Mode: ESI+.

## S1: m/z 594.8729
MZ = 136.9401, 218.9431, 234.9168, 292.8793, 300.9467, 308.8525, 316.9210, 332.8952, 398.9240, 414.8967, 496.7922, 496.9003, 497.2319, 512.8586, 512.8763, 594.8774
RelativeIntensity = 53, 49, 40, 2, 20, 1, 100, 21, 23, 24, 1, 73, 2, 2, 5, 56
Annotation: Likely inorganic or metal-containing ion. It comes off at 25 s.

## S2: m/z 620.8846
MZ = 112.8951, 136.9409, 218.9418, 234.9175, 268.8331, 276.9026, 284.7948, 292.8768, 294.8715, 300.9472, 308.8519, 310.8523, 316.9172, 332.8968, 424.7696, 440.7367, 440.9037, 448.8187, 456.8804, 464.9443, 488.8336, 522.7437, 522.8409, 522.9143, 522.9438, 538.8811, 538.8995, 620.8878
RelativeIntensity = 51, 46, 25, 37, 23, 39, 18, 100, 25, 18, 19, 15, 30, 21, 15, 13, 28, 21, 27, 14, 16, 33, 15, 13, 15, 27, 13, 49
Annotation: Likely inorganic or metal-containing ion. It comes off at 25 s.

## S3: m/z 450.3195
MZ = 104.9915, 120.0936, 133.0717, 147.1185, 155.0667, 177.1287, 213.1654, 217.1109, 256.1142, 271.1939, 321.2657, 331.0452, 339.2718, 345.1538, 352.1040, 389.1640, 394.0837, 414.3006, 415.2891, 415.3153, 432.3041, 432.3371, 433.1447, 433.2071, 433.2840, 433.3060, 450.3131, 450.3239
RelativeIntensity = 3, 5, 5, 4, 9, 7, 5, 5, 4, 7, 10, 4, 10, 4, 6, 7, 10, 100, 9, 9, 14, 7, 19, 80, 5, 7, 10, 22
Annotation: [M+H]+ of C26H43NO5; best candidate, uncertain: glycodeoxycholic acid, CC(CCC(=O)NCC(=O)O)C1CCC2C3CCC4CC(O)CCC4(C)C3CC(O)C12C. It comes off at 32 s.

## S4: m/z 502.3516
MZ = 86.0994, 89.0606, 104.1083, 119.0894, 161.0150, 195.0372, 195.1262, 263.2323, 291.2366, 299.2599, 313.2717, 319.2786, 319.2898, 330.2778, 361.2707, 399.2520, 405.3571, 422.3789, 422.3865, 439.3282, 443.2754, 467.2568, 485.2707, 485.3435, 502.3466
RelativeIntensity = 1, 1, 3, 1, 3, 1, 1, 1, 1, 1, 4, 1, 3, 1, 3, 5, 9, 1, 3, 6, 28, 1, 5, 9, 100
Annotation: Neutral losses: HPO3 to 422.3865. By mass alone: 104.1083 C5H14NO+. It comes off at 106 s.

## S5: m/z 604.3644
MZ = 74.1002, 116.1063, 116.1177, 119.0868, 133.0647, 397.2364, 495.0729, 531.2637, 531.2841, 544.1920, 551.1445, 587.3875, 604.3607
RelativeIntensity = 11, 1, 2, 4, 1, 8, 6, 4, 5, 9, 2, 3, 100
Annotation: By mass alone: 119.0868 C9H11+, 116.1177 C5H14N3+. It comes off at 132 s.

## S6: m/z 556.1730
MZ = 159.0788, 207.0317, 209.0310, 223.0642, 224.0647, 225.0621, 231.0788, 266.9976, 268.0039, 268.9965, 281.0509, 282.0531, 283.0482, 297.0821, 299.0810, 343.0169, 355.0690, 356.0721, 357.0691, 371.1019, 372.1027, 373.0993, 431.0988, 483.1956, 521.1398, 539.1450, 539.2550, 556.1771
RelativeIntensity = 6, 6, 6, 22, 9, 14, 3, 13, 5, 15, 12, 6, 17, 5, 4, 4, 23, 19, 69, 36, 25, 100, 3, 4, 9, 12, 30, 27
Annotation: Tentative formulas, best first: C27H30N3O8S+ 0.08. It comes off at 185 s.

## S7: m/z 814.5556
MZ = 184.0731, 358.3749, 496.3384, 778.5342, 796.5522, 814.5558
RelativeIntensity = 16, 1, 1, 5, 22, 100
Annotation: Best ion formula, uncertain: C44H81NO10P+. Likely class: Glycerophospholipids. It comes off at 230 s.
Annotated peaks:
  184.0731 = C5H15NO4P+
  796.5522 = C44H79NO9P+ (loss of H2O)
  814.5558 = C44H81NO10P+ precursor

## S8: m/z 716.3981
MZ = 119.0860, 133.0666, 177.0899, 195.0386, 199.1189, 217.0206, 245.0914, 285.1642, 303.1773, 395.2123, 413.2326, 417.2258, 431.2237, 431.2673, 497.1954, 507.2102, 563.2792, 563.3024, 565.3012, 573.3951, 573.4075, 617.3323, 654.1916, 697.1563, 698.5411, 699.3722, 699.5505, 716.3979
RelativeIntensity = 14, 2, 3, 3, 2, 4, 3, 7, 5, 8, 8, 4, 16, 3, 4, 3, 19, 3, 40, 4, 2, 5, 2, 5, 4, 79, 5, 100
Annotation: Neutral losses: NH3 to 699.3722. By mass alone: 119.0860 C9H11+. It comes off at 258 s.

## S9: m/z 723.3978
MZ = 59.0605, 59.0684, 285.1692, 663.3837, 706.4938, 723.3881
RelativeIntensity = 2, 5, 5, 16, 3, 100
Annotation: Neutral losses: C2H4O2 to 663.3837. By mass alone: 59.0605 C2H7N2+. It comes off at 267 s.

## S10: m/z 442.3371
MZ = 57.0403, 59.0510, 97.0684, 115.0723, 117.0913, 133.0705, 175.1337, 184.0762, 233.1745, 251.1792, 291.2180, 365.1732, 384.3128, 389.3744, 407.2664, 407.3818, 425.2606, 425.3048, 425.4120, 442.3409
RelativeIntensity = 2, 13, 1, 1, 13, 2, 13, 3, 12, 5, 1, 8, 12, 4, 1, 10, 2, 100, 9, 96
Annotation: Best ion formula, uncertain: C21H48NO8+. A better scan would help confirm this. It comes off at 270 s.

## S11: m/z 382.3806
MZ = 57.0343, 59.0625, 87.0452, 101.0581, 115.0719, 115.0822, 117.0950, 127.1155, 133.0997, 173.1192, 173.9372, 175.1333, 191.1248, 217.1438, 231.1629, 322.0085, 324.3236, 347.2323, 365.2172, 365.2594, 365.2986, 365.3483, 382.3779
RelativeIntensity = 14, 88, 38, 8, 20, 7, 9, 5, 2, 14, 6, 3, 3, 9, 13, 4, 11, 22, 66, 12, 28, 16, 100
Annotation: By mass alone: 87.0452 C4H7O2+, 57.0343 C3H5O+. It comes off at 273 s.

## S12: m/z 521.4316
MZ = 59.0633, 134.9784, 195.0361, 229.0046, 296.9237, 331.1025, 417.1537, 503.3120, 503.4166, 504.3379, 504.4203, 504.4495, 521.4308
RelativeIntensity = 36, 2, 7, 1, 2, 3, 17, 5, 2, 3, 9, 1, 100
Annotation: Best ion formula, uncertain: C31H57N2O4+. Another ion of the same compound would help confirm this. It comes off at 305 s.

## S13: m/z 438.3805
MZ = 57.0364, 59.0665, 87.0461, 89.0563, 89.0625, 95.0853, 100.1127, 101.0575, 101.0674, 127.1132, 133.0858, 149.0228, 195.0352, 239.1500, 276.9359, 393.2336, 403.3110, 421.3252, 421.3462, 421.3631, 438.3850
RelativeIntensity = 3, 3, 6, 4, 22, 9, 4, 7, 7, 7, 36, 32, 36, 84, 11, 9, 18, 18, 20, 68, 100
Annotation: By mass alone: 127.1132 C8H15O+, 100.1127 C6H14N+, 95.0853 C7H11+. It comes off at 308 s.

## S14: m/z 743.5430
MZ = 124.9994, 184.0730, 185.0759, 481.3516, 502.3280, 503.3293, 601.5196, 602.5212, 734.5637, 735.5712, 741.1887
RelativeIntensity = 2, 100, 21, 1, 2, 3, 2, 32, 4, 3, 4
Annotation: Best ion formula, uncertain: C41H77NO8P+. Likely class: Glycerophospholipids. What was isolated is the M+1 isotope of that ion. It comes off at 401 s.

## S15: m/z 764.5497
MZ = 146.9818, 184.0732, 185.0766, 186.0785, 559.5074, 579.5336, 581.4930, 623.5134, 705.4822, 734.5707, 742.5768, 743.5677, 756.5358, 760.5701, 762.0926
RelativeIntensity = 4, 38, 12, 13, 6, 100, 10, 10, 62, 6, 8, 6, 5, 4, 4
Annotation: A weak lead: PC O-34:3, C42H80NO7P, [M+Na]+. Another ion of the same compound would help confirm this. It comes off at 404 s.
Annotated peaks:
  146.9818 = C2H5NaO4P+
  623.5134 = C36H73NaO4P+
  705.4822 = C39H71NaO7P+ (loss of C3H9N)

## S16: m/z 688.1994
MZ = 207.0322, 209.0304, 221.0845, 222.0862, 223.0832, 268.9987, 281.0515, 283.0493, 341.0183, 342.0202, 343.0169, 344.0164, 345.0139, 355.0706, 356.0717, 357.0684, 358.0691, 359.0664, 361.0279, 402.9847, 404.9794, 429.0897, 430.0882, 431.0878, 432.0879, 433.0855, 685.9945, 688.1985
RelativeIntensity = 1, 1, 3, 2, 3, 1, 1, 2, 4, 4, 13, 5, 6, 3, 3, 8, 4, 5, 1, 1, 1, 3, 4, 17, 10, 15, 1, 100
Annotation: Tentative formulas, best first: C34H35NNaO13+ 0.09; C36H34NO13+ 0.09. It comes off at 488 s.

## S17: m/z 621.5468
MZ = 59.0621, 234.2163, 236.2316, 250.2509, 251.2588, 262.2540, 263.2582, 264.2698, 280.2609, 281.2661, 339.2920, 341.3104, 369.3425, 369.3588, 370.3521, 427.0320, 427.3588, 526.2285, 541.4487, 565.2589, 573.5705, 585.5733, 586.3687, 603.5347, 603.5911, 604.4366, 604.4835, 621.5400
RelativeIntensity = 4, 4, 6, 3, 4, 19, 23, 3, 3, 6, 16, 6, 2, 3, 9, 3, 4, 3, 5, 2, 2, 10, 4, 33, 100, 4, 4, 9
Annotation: Best ion formula, uncertain: C39H73O5+. It comes off at 496 s.

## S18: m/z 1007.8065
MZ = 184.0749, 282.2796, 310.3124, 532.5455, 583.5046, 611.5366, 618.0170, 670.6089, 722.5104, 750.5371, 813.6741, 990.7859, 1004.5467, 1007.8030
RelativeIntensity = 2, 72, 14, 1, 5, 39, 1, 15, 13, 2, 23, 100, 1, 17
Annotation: Best ion formula, uncertain: C59H112N2O8P+. It comes off at 520 s.
Annotated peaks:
  282.2796 = C18H36NO+
  310.3124 = C20H40NO+
  722.5104 = C41H73NO7P+
  990.7859 = C59H109NO8P+ (loss of NH3)
Structure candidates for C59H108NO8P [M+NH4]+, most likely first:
  CCCCCC=CCC=CCC=CCC=CCCCC(=O)OC(COC=CCCCCCCCCCCCCCCCC)COP(=O)(O)OCCNC(=O)CCCCCCCCCCCCCCC: 0.27
  CCC=CCC=CCC=CCC=CCC=CCCCCCCCCCCCCCCCCCCCCCC(=O)OCC(O)COP(=O)(O)OCCNC(=O)CCCCCCCCCCCCCCC: 0.07
  none of these: 0.66

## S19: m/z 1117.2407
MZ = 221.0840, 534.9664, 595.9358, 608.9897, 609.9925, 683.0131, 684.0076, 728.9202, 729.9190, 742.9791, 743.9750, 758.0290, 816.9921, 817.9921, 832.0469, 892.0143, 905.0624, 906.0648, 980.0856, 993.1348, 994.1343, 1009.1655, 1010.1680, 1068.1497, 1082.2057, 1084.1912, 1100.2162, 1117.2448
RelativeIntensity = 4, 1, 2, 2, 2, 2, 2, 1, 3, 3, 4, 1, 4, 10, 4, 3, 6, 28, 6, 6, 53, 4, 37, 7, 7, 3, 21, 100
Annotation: Neutral losses: NH3 to 1100.2162, H2O + NH3 to 1082.2057. It comes off at 530 s.

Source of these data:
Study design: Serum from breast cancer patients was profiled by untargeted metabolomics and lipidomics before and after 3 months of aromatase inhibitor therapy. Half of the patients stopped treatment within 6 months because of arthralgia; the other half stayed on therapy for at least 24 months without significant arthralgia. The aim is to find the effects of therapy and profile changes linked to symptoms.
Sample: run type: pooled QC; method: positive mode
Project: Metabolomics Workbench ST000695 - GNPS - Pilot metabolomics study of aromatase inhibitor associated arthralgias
